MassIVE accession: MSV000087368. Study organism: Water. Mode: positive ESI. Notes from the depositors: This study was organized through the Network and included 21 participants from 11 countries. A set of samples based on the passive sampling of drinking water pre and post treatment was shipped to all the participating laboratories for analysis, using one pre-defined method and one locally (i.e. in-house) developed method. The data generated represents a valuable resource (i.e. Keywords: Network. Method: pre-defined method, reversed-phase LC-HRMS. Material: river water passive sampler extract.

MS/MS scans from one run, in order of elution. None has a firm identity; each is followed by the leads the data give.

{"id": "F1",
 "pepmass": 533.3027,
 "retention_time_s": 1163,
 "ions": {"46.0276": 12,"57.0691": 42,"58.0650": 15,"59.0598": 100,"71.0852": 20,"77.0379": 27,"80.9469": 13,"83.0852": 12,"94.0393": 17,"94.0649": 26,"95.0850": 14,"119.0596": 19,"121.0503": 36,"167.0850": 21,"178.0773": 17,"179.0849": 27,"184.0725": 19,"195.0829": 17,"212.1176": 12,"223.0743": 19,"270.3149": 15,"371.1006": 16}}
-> Small ions: 94.0649 C6H8N+, 83.0852 C6H11+, 71.0852 C5H11+, 58.0650 C3H8N+.

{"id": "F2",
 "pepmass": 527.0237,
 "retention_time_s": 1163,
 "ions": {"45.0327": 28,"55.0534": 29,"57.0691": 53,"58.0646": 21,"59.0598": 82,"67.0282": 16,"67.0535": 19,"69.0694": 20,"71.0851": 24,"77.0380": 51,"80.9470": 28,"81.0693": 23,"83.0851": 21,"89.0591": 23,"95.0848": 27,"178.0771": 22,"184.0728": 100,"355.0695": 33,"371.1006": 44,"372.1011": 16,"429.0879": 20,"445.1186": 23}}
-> Small ions: 71.0851 C5H11+.

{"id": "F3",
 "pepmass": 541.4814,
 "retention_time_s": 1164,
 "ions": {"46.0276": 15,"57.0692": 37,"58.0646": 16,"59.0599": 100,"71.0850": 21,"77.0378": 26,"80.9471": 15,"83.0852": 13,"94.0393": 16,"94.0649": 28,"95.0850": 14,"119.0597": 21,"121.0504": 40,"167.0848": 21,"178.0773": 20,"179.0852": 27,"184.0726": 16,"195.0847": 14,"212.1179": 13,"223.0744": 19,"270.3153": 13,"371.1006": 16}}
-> Small ions: 94.0649 C6H8N+, 83.0852 C6H11+.

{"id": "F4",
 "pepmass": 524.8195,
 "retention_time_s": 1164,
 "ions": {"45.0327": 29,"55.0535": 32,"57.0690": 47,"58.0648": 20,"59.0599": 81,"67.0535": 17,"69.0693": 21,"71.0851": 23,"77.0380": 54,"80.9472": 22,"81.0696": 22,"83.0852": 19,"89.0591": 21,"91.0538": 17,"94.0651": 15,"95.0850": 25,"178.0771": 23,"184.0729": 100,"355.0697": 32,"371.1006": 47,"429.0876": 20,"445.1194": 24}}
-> Small ions: 94.0651 C6H8N+, 91.0538 C7H7+, 83.0852 C6H11+, 81.0696 C6H9+, 58.0648 C3H8N+. Commonly read as 91.0538 (benzyl or tropylium), though other structures fit.

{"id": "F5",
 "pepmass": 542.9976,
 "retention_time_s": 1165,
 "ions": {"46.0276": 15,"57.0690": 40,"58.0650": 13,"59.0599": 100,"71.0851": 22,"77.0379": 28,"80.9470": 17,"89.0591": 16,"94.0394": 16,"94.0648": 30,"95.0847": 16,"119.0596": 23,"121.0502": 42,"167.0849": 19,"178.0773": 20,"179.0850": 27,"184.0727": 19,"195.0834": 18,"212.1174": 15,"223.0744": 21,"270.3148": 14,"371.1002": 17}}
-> Small ions: 94.0648 C6H8N+, 71.0851 C5H11+, 58.0650 C3H8N+.

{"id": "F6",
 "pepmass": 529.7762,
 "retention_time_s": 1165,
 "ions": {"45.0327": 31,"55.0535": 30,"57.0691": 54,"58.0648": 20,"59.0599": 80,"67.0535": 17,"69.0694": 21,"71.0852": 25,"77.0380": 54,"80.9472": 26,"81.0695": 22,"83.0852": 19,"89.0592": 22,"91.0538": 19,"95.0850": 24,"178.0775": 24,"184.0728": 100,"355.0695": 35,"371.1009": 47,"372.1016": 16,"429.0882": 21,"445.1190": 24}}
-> Small ions: 83.0852 C6H11+, 81.0695 C6H9+, 71.0852 C5H11+, 58.0648 C3H8N+.

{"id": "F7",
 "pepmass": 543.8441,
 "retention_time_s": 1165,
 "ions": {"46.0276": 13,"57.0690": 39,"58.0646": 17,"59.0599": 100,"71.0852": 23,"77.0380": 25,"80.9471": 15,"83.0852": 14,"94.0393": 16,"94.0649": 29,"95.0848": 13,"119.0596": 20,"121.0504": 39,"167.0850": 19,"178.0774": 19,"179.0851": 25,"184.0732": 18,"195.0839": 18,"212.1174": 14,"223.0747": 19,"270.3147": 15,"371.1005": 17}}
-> Small ions: 94.0649 C6H8N+, 83.0852 C6H11+, 71.0852 C5H11+.

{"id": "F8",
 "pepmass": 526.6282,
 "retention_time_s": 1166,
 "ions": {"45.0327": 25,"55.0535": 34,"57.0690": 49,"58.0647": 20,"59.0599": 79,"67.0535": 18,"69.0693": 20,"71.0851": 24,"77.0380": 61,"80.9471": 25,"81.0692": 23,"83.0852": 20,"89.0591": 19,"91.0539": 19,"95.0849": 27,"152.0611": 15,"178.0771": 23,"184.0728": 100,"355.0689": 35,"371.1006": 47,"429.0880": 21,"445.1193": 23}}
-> Small ions: 91.0539 C7H7+, 83.0852 C6H11+, 71.0851 C5H11+. Commonly read as 91.0539 (benzyl or tropylium), though other structures fit.

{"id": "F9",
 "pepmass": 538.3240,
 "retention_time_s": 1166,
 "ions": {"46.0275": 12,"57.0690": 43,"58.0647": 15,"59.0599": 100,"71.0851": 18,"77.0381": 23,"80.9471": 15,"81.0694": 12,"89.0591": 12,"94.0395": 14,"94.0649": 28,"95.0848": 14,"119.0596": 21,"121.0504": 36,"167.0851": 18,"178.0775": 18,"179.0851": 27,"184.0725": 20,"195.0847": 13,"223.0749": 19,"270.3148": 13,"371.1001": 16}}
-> Small ions: 94.0649 C6H8N+, 58.0647 C3H8N+.

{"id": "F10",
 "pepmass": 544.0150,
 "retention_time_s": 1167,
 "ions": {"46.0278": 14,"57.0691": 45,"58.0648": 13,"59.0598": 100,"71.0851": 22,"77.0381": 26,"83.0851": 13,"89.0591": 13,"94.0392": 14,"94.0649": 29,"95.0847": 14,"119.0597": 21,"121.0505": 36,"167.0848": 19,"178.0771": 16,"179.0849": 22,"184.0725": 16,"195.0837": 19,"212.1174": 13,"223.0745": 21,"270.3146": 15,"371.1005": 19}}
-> Small ions: 94.0649 C6H8N+, 83.0851 C6H11+, 58.0648 C3H8N+.

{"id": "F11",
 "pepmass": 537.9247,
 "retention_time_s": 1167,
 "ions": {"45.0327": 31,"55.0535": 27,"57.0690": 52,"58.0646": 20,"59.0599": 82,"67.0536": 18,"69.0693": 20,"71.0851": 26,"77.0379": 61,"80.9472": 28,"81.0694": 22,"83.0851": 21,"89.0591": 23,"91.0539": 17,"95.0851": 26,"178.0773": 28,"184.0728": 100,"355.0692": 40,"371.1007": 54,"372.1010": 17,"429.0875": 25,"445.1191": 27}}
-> Small ions: 91.0539 C7H7+, 83.0851 C6H11+, 71.0851 C5H11+. Commonly read as 91.0539 (benzyl or tropylium), though other structures fit.

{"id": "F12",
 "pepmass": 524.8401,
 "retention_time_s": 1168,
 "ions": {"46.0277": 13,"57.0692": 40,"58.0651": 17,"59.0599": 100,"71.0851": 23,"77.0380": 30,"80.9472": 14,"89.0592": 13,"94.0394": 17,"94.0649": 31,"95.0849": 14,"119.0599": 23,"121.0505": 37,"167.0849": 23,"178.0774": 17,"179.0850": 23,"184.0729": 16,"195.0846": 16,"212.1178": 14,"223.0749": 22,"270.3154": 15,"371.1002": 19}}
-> Small ions: 94.0649 C6H8N+, 59.0599 C2H7N2+, 58.0651 C3H8N+.

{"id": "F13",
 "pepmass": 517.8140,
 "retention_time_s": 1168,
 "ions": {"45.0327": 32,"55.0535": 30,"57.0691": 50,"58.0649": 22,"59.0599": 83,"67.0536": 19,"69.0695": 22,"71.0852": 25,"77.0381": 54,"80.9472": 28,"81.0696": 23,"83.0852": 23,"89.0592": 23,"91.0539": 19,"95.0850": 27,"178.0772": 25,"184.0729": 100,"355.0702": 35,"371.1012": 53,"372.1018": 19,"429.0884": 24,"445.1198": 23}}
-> Small ions: 91.0539 C7H7+, 83.0852 C6H11+, 81.0696 C6H9+, 71.0852 C5H11+, 58.0649 C3H8N+. Commonly read as 91.0539 (benzyl or tropylium), though other structures fit.

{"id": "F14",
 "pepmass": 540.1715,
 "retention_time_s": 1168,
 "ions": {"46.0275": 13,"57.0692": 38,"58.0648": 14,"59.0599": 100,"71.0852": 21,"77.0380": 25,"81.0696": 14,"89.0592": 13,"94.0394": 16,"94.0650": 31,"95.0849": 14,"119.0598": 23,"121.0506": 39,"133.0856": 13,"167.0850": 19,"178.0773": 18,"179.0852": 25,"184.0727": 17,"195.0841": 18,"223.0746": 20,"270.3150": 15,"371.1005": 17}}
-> Best ion formula, uncertain: C24H30NO13+. This spectrum alone may not be enough to confirm it.
Fragment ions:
- 371.1005 = C19H17NO7+•
- 223.0746 = C15H11O2+
- 184.0727 = C9H12O4+•
- 179.0852 = C14H11+
- 178.0773 = C14H10+•
- 167.0850 = C13H11+
- 95.0849 = C7H11+
- 89.0592 = C4H9O2+
- 81.0696 = C6H9+
- 77.0380 = C6H5+
- 71.0852 = C5H11+
- 57.0692 = C4H9+

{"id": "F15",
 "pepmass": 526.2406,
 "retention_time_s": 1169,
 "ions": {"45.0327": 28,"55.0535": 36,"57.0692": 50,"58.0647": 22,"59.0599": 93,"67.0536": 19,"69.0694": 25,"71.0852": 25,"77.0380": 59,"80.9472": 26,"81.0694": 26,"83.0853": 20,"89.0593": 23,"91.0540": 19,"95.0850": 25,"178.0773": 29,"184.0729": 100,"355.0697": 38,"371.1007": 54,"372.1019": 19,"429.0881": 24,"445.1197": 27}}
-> Small ions: 91.0540 C7H7+, 83.0853 C6H11+, 71.0852 C5H11+, 58.0647 C3H8N+. Commonly read as 91.0540 (benzyl or tropylium), though other structures fit.

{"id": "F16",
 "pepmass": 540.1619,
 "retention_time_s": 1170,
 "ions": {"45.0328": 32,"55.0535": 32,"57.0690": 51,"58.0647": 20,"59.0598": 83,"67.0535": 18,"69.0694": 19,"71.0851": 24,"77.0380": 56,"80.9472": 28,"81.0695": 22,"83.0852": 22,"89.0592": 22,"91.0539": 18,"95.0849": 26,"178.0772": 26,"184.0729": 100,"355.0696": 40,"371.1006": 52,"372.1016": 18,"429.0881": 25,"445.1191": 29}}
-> Small ions: 91.0539 C7H7+, 83.0852 C6H11+, 81.0695 C6H9+, 71.0851 C5H11+. Commonly read as 91.0539 (benzyl or tropylium), though other structures fit.

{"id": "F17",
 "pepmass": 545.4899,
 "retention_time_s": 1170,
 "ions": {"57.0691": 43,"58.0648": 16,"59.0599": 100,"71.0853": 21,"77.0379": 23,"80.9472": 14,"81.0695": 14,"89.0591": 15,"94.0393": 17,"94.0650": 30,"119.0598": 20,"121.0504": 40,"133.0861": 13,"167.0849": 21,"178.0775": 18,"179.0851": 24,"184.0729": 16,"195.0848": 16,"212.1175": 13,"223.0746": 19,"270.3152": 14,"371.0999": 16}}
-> Small ions: 94.0650 C6H8N+, 81.0695 C6H9+, 71.0853 C5H11+, 58.0648 C3H8N+.

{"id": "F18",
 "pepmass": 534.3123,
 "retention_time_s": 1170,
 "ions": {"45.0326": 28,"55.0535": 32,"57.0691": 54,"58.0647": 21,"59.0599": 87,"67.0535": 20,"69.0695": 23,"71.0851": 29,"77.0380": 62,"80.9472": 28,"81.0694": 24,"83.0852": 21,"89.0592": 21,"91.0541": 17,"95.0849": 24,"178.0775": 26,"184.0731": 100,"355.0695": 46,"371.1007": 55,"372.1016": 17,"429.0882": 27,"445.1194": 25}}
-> Small ions: 91.0541 C7H7+, 83.0852 C6H11+, 71.0851 C5H11+. Commonly read as 91.0541 (benzyl or tropylium), though other structures fit.

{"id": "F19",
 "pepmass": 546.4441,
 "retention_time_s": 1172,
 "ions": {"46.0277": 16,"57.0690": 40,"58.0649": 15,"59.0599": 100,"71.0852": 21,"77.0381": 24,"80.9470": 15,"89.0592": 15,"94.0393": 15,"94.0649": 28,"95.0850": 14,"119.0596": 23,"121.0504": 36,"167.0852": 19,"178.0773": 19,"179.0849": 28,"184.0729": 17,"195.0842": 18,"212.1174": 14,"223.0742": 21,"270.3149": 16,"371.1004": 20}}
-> Small ions: 94.0649 C6H8N+, 71.0852 C5H11+, 58.0649 C3H8N+.

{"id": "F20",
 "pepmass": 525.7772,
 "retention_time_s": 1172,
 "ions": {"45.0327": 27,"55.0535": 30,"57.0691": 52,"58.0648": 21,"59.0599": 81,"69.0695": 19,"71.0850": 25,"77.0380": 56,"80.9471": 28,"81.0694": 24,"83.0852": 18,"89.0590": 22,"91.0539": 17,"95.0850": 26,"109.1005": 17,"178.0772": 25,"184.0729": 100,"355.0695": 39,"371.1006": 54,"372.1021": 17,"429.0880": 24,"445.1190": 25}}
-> Small ions: 91.0539 C7H7+, 83.0852 C6H11+, 69.0695 C5H9+, 58.0648 C3H8N+. Commonly read as 91.0539 (benzyl or tropylium), though other structures fit.

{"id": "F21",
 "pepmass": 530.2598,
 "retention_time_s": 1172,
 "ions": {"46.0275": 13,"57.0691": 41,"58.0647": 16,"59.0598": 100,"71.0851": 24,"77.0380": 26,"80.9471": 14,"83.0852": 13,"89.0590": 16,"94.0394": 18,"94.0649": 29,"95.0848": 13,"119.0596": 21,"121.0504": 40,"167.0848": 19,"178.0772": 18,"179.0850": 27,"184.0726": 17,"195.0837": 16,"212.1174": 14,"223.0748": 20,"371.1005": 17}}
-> Best ion formula, uncertain: C25H40NO11+. This spectrum alone may not be enough to confirm it.
Fragment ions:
- 223.0748 = C15H11O2+
- 184.0726 = C9H12O4+•
- 179.0850 = C14H11+
- 178.0772 = C14H10+•
- 167.0848 = C13H11+
- 95.0848 = C7H11+
- 89.0590 = C4H9O2+
- 83.0852 = C6H11+
- 77.0380 = C6H5+
- 71.0851 = C5H11+
- 57.0691 = C4H9+

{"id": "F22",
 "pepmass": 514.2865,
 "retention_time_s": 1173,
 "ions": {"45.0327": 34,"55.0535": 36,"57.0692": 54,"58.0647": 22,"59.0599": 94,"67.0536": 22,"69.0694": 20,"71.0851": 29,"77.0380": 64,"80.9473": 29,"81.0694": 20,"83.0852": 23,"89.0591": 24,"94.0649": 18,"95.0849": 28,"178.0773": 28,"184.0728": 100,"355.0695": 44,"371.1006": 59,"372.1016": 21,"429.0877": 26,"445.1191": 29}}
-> Small ions: 94.0649 C6H8N+, 83.0852 C6H11+, 58.0647 C3H8N+.
